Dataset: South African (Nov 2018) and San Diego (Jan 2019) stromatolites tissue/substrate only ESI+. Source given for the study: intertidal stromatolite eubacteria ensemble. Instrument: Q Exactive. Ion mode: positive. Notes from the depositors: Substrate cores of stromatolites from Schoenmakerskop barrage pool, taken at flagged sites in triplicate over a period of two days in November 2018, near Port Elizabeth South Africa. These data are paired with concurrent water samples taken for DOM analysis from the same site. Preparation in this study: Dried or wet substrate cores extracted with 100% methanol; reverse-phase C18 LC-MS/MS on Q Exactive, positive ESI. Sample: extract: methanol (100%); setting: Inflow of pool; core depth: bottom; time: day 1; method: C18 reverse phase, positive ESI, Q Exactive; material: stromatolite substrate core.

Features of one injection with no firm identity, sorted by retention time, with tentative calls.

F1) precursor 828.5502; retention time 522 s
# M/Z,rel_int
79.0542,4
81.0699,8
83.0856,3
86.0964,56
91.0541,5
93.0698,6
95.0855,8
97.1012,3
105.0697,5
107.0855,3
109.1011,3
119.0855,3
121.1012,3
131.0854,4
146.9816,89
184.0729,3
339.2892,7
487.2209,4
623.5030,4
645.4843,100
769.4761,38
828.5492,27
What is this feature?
Ion C46H80NNaO8P+, likely [M+Na]+ of C46H80NO8P; structure open. Class: Glycerophospholipids.
Peak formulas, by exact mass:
- 79.0542 C6H7+
- 81.0699 C6H9+
- 86.0964 C5H12N+
- 91.0541 C7H7+
- 93.0698 C7H9+
- 95.0855 C7H11+
- 105.0697 C8H9+
- 146.9816 C2H5NaO4P+
- 339.2892 C21H39O3+
- 769.4761 C43H71NaO8P+
- 828.5492 C46H80NNaO8P+ (precursor)

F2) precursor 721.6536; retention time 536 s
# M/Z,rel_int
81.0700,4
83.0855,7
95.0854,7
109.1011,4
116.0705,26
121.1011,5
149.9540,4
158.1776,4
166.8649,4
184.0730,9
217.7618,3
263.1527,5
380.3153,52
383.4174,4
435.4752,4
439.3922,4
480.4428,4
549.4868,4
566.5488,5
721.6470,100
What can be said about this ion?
By mass alone: 121.1011 C9H13+, 116.0705 C5H10NO2+, 109.1011 C8H13+, 95.0854 C7H11+, 83.0855 C6H11+, 81.0700 C6H9+. No formula scored well. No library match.

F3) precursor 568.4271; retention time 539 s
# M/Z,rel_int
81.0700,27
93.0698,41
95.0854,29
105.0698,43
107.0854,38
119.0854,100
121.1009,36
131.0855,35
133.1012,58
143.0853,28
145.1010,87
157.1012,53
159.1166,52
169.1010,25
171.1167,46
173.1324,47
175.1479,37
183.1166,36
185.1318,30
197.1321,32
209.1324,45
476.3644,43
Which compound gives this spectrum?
By mass alone: 173.1324 C13H17+, 171.1167 C13H15+, 169.1010 C13H13+, 159.1166 C12H15+, 157.1012 C12H13+, 145.1010 C11H13+, 143.0853 C11H11+, 133.1012 C10H13+, 131.0855 C10H11+, 121.1009 C9H13+, 119.0854 C9H11+, 107.0854 C8H11+, 105.0698 C8H9+, 95.0854 C7H11+, 93.0698 C7H9+, 81.0700 C6H9+. Tentative formulas, best first: C36H59NO2P+ 0.15. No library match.

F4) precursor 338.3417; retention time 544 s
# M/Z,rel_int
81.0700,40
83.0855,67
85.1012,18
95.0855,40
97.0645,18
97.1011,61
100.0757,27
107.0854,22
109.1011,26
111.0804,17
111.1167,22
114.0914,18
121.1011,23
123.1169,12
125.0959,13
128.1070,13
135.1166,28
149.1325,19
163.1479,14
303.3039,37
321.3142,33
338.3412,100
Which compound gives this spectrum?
Ion C22H44NO+, likely [M+H]+ of C22H43NO; structure open. Class: Fatty Acyls.
Peak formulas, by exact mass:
- 81.0700 C6H9+
- 83.0855 C6H11+
- 85.1012 C6H13+
- 95.0855 C7H11+
- 97.0645 C6H9O+
- 97.1011 C7H13+
- 100.0757 C5H10NO+
- 107.0854 C8H11+
- 109.1011 C8H13+
- 111.0804 C7H11O+
- 111.1167 C8H15+
- 114.0914 C6H12NO+
- 121.1011 C9H13+
- 123.1169 C9H15+
- 125.0959 C8H13O+
- 128.1070 C7H14NO+
- 135.1166 C10H15+
- 149.1325 C11H17+
- 163.1479 C12H19+
- 303.3039 C22H39+
- 321.3142 C22H41O+
- 338.3412 C22H44NO+ (precursor)

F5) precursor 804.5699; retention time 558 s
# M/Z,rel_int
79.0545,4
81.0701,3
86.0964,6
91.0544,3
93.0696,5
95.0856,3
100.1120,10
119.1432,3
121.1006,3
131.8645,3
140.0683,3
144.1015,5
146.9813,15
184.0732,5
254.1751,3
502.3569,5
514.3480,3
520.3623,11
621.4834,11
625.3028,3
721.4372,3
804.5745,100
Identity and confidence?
By mass alone: 121.1006 C9H13+, 100.1120 C6H14N+, 95.0856 C7H11+, 93.0696 C7H9+, 91.0544 C7H7+, 86.0964 C5H12N+, 81.0701 C6H9+, 79.0545 C6H7+. Possible markers: 91.0544 (benzyl or tropylium). No formula scored well. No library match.

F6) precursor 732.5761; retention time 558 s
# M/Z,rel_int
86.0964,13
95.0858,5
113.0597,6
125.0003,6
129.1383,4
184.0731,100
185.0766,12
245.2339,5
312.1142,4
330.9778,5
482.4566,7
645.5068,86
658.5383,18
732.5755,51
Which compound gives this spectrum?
By mass alone: 113.0597 C6H9O2+, 86.0964 C5H12N+. No formula scored well. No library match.

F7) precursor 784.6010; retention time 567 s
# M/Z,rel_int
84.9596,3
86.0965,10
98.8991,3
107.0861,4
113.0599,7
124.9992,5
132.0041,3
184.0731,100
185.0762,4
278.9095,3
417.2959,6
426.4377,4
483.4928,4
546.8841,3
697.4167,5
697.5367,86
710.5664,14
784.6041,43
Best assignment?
By mass alone: 113.0599 C6H9O2+, 86.0965 C5H12N+. No formula scored well. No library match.

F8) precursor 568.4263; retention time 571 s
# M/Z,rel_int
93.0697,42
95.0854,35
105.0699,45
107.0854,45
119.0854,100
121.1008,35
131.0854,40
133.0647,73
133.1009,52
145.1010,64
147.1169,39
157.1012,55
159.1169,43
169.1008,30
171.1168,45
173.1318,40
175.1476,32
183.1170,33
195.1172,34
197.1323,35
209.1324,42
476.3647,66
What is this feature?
By mass alone: 173.1318 C13H17+, 171.1168 C13H15+, 169.1008 C13H13+, 159.1169 C12H15+, 157.1012 C12H13+, 147.1169 C11H15+, 145.1010 C11H13+, 133.1009 C10H13+, 131.0854 C10H11+, 121.1008 C9H13+, 119.0854 C9H11+, 107.0854 C8H11+, 105.0699 C8H9+, 95.0854 C7H11+, 93.0697 C7H9+. Tentative formulas, best first: C38H54N3O+ 0.36. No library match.

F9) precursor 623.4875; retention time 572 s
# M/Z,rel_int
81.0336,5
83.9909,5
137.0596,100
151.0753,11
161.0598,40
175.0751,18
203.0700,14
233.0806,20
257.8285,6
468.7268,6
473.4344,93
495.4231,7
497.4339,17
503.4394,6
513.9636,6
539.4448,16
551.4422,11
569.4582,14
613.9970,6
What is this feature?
Ion C37H67O7+, likely [M+H]+ of C37H66O7; structure open.
Peak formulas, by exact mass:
- 81.0336 C5H5O+
- 137.0596 C8H9O2+
- 151.0753 C9H11O2+
- 161.0598 C10H9O2+
- 175.0751 C11H11O2+
- 203.0700 C12H11O3+
- 233.0806 C13H13O4+
- 473.4344 C32H57O2+
- 497.4339 C34H57O2+
- 539.4448 C36H59O3+
- 569.4582 C37H61O4+

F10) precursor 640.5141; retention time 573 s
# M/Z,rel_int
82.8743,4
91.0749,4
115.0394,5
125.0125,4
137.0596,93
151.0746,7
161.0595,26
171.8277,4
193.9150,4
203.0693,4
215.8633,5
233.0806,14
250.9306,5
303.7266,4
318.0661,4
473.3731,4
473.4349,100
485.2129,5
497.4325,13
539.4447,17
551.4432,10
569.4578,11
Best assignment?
Ion C37H70NO7+, likely [M+NH4]+ of C37H66O7; structure open.
Peak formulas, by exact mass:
- 115.0394 C5H7O3+
- 137.0596 C8H9O2+
- 151.0746 C9H11O2+
- 161.0595 C10H9O2+
- 203.0693 C12H11O3+
- 233.0806 C13H13O4+
- 473.4349 C32H57O2+
- 539.4447 C36H59O3+
- 569.4578 C37H61O4+

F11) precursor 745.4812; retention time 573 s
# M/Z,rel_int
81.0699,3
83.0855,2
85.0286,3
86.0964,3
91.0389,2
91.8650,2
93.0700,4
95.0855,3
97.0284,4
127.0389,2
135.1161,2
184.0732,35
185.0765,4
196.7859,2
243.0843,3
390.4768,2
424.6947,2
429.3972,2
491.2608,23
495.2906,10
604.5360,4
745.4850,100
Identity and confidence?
By mass alone: 97.0284 C5H5O2+, 95.0855 C7H11+, 93.0700 C7H9+, 91.0389 C3H7O3+, 86.0964 C5H12N+, 85.0286 C4H5O2+, 83.0855 C6H11+, 81.0699 C6H9+. No formula scored well. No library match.

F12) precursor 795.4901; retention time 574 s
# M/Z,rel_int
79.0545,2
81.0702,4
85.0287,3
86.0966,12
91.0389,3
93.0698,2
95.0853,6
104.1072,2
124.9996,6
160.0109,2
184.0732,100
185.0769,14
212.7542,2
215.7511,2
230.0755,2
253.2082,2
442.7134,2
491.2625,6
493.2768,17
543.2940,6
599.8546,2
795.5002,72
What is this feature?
By mass alone: 95.0853 C7H11+, 86.0966 C5H12N+. No formula scored well. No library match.

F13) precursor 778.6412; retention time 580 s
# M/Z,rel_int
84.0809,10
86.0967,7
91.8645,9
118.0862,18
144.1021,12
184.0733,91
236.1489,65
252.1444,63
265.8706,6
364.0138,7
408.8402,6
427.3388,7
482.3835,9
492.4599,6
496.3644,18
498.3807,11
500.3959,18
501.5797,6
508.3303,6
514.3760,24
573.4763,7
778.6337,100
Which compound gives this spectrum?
By mass alone: 144.1021 C7H14NO2+, 118.0862 C5H12NO2+, 86.0967 C5H12N+, 84.0809 C5H10N+. No formula scored well. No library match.

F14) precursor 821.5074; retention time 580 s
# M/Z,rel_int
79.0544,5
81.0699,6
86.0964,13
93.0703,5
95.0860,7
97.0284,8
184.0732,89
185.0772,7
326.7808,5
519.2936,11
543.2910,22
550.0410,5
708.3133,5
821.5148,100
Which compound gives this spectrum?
By mass alone: 97.0284 C5H5O2+, 95.0860 C7H11+, 93.0703 C7H9+, 86.0964 C5H12N+, 81.0699 C6H9+, 79.0544 C6H7+. No formula scored well. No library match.

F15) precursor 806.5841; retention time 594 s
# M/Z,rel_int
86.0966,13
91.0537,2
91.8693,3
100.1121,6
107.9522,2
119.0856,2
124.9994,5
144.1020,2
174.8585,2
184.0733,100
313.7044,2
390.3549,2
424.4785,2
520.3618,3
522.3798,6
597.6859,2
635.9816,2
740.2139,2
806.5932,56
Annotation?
By mass alone: 100.1121 C6H14N+, 86.0966 C5H12N+. No formula scored well. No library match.
